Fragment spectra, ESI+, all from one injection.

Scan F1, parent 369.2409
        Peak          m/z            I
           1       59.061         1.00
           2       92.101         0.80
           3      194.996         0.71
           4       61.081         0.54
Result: Composition C19H38KO4+; not identified further. This ion alone may not settle the call. Much of the strong signal is not assigned to this ion. The spectrum may be mixed. RT = 113 s CE 30.

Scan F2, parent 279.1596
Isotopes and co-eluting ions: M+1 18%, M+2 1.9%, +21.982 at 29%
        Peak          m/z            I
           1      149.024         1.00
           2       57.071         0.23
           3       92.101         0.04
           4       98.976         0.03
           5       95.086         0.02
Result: Tentatively MEHP, CCCCC(CC)COC(=O)c1ccccc1C(=O)O (C16H22O4, [M+H]+). Estimated probability 0.53. RT = 114 s CE 30.
Candidates for C16H22O4 [M+H]+, with the chance of each: MEHP, CCCCC(CC)COC(=O)c1ccccc1C(=O)O (0.53); Dibutyl phthalate, CCCCOC(=O)c1ccccc1C(=O)OCCCC (0.08); Octyl hydrogen phthalate, CCCCCCCCOC(=O)c1ccccc1C(=O)O (0.06); Diisobutyl phthalate, CC(C)COC(=O)c1ccccc1C(=O)OCC(C)C (0.04); none of these (0.29)

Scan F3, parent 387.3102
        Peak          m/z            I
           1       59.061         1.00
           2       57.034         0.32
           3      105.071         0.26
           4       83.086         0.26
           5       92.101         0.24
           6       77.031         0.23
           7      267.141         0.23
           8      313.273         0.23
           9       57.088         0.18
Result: Small ions: 105.071 C8H9+, 83.086 C6H11+, 59.061 C2H7N2+, 57.034 C3H5O+. Formula: undetermined. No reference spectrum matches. The spectrum may be mixed. RT = 118 s CE 30.

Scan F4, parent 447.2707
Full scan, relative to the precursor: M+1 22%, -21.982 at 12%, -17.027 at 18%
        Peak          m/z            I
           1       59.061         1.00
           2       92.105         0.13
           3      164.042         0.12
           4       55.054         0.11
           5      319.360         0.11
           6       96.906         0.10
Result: Small ions: 59.061 C2H7N2+, 55.054 C4H7+. Formula: undetermined. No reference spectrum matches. RT = 121 s CE 30.

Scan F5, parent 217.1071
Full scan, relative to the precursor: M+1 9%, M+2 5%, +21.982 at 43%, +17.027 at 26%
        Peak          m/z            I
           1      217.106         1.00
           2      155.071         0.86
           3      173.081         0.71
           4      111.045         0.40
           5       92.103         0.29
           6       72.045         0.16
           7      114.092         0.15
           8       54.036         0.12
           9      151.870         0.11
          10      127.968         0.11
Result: Small ions: 114.092 C6H12NO+, 111.045 C6H7O2+, 72.045 C3H6NO+. Formula: undetermined. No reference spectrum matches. RT = 121 s CE 30.

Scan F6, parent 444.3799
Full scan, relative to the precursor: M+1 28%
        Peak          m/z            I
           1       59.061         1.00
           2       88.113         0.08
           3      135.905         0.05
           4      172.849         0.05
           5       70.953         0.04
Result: Small ions: 88.113 C5H14N+, 59.061 C2H7N2+. Candidate ion formulas, none certain: C24H50N3O4+, score 0.66. The first would be C24H49N3O4 as [M+H]+. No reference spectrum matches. RT = 122 s CE 30.

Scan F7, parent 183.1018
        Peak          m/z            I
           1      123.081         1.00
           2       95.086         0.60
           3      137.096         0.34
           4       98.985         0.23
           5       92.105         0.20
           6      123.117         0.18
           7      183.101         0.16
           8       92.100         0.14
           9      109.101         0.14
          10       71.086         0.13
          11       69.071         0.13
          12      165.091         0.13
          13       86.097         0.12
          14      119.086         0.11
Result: Mass differences fit CH2O2 to 137.096, C2H4O2 to 123.081. Small ions: 119.086 C9H11+, 109.101 C8H13+, 95.086 C7H11+, 71.086 C5H11+, 69.071 C5H9+. Formula: undetermined. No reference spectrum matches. The spectrum may be mixed. RT = 122 s CE 30.

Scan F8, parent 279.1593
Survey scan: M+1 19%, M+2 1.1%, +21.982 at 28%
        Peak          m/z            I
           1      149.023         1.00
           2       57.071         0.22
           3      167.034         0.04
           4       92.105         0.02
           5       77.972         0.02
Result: C16H23O4+; most likely C16H22O4 as [M+H]+. No structure assigned. Estimated probability 1.00. RT = 123 s CE 30.
Candidates for C16H22O4 [M+H]+, with the chance of each: Dibutyl phthalate, CCCCOC(=O)c1ccccc1C(=O)OCCCC (0.30); Diisobutyl phthalate, CC(C)COC(=O)c1ccccc1C(=O)OCC(C)C (0.15); none of these (0.55)

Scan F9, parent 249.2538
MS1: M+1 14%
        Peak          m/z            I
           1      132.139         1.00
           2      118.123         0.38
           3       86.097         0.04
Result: Small ions: 132.139 C7H18NO+, 118.123 C6H16NO+. Formula: undetermined. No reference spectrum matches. RT = 124 s CE 30.

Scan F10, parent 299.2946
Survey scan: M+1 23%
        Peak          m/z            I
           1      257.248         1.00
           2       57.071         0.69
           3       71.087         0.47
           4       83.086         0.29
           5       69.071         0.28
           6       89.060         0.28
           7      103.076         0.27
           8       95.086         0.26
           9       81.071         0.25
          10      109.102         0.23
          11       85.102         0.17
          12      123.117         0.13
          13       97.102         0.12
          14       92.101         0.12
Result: C19H39O2+; most likely C19H38O2 as [M+H]+. No structure assigned. Estimated probability 0.94. RT = 124 s CE 30.

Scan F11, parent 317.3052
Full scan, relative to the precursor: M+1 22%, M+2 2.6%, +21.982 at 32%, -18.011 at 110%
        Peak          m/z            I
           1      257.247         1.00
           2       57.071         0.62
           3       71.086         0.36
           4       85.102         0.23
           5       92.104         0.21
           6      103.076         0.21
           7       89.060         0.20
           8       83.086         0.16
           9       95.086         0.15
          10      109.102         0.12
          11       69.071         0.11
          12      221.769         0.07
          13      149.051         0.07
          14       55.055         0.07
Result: Best ion formula, uncertain: C19H41O3+. Estimated probability 0.53. RT = 124 s CE 30.

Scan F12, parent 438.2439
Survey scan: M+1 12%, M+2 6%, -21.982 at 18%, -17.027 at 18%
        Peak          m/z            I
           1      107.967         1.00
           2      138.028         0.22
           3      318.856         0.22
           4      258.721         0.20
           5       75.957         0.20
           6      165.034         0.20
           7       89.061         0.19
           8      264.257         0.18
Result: Small ions: 89.061 C4H9O2+. Candidate ion formulas, none certain: C19H40N3O4S2+, score 0.16. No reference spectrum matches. RT = 125 s CE 30.

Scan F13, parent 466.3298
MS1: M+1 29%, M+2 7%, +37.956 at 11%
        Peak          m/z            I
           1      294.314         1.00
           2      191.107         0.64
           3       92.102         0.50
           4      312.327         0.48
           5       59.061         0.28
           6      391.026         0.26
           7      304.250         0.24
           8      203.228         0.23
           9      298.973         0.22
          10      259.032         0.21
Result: Best ion formula, uncertain: C23H49NO6P+. This scan alone may not settle the call. RT = 126 s CE 30.

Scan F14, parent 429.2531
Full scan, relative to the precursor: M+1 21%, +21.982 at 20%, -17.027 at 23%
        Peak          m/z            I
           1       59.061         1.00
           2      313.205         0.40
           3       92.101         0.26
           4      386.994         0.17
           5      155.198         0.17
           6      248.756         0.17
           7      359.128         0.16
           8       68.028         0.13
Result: Small ions: 59.061 C2H7N2+. Candidate ion formulas, none certain: C28H33N2O2+, score 0.19. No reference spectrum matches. RT = 126 s CE 30.

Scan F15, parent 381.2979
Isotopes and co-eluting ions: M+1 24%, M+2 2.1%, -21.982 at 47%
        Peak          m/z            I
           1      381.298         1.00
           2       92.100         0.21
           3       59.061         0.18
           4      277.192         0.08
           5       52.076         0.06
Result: Composition C21H42NaO4+; not identified further. This ion alone may not settle the call. RT = 128 s CE 30.

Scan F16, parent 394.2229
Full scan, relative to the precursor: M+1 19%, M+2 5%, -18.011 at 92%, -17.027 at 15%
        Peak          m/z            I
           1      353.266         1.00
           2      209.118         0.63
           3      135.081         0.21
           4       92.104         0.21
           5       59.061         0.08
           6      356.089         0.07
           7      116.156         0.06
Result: Composition C21H32NO6+; not identified further. Much of the strong signal is not assigned to this ion. RT = 128 s CE 30.

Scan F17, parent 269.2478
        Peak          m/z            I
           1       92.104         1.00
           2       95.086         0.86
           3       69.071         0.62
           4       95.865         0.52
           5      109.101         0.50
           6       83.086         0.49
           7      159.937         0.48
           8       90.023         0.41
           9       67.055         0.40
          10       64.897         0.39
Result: Best ion formula, uncertain: C17H33O2+. Estimated probability 0.88. The spectrum may be mixed. RT = 128 s CE 30.

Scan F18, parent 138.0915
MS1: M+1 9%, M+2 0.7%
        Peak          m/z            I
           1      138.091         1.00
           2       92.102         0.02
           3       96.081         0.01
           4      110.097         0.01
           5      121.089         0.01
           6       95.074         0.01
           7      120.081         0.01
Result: Mass differences fit H2O to 120.081, CO to 110.097, C2H2O to 96.081. Composition C8H12NO+; not identified further. Estimated probability 0.98. RT = 129 s CE 30.

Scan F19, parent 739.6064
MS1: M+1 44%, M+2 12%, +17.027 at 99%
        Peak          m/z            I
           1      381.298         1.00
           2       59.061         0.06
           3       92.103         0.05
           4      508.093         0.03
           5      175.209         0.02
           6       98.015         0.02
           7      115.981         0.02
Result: Composition C42H84NaO8+; not identified further. This ion alone may not settle the call. RT = 129 s CE 30.

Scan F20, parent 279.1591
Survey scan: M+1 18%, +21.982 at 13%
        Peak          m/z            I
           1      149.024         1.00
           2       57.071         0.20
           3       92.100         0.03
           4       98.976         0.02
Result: Tentatively MEHP, CCCCC(CC)COC(=O)c1ccccc1C(=O)O (C16H22O4, [M+H]+). Estimated probability 0.53. RT = 132 s CE 30.
Candidates for C16H22O4 [M+H]+, with the chance of each: MEHP, CCCCC(CC)COC(=O)c1ccccc1C(=O)O (0.53); Dibutyl phthalate, CCCCOC(=O)c1ccccc1C(=O)OCCCC (0.08); Octyl hydrogen phthalate, CCCCCCCCOC(=O)c1ccccc1C(=O)O (0.06); Diisobutyl phthalate, CC(C)COC(=O)c1ccccc1C(=O)OCC(C)C (0.04); none of these (0.29)

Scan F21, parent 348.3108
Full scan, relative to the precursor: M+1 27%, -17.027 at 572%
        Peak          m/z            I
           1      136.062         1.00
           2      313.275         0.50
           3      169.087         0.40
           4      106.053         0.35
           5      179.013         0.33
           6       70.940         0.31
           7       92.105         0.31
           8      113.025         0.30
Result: Mass differences fit H2O + NH3 to 313.275. Best ion formula, uncertain: C19H42NO4+. RT = 132 s CE 30.

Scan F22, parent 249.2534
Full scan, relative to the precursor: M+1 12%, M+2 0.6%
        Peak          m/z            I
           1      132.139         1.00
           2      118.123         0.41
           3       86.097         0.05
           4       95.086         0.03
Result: Small ions: 132.139 C7H18NO+, 118.123 C6H16NO+. Formula: undetermined. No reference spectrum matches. RT = 133 s CE 30.

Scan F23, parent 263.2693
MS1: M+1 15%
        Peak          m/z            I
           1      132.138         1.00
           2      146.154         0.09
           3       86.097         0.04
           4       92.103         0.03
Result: Possibly a dimer of the ion at 132.138. Small ions: 146.154 C8H20NO+, 132.138 C7H18NO+. Formula: undetermined. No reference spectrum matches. RT = 133 s CE 30.

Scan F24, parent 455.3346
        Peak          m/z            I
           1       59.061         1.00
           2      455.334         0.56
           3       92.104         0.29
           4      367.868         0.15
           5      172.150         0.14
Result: Best ion formula, uncertain: C24H48NaO6+. This ion alone may not settle the call. Much of the strong signal is not assigned to this ion. The spectrum may be mixed. RT = 134 s CE 30.

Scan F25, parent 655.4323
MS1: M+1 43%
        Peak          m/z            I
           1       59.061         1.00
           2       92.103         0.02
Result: Best ion formula, uncertain: C34H65NaO8P+. This ion alone may not settle the call. Much of the strong signal is not assigned to this ion. RT = 136 s CE 30.

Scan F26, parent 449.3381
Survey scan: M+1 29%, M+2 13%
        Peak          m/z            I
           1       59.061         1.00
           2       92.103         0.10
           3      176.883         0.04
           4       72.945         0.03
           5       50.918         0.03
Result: Best ion formula, uncertain: C26H45N2O4+. Estimated probability 0.54. RT = 136 s CE 30.

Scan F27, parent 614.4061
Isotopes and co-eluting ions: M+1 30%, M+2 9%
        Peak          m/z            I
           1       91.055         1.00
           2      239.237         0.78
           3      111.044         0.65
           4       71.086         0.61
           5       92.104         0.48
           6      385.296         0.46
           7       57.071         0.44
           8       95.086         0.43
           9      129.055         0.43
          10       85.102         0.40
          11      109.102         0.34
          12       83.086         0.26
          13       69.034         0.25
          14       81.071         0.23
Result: C36H56NO7+; most likely C36H52O7 as [M+NH4]+. No structure assigned. Estimated probability 0.80. RT = 136 s CE 30.
Candidates for C36H52O7 [M+NH4]+, with the chance of each: CCCCCCCCCCCCCCCC(=O)OCC(O)C1OC(c2ccccc2)OC2COC(c3ccccc3)OC21 (0.14); CCCCCCCCCCCCCCCC(=O)OC1COC(c2ccccc2)OC1C1OC(c2ccccc2)OCC1O (in silico) (0.04); none of these (0.82)

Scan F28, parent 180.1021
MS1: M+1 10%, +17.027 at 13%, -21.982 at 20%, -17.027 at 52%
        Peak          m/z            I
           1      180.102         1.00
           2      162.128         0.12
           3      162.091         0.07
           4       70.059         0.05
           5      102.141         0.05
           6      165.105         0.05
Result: Composition C10H14NO2+; not identified further. RT = 136 s CE 30.

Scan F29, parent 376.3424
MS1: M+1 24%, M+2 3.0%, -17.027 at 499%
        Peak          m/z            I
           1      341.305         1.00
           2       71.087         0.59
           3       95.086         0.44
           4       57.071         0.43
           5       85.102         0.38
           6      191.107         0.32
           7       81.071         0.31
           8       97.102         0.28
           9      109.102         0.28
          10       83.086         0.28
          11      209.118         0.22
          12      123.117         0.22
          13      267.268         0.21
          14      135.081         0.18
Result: A weak lead: MG 18:0, C21H42O4, [M+NH4]+. Estimated probability 0.50. RT = 138 s CE 30.

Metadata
Species: Homo sapiens
Mass spectrometer: Thermo Q Exactive Orbitrap
Material: melanoma cells
Method: positive ion mode, C18 reversed phase
Strain: A375
Extract: methanol
Run details: chromatography: Reversed phase; Phenomenex Kinetex C18 (30 x 2.1mm,1.7 um)
Project: Ranolazine induced metabolic rewiring improves melanoma responses to targeted therapy and immunotherapy - lipidomics
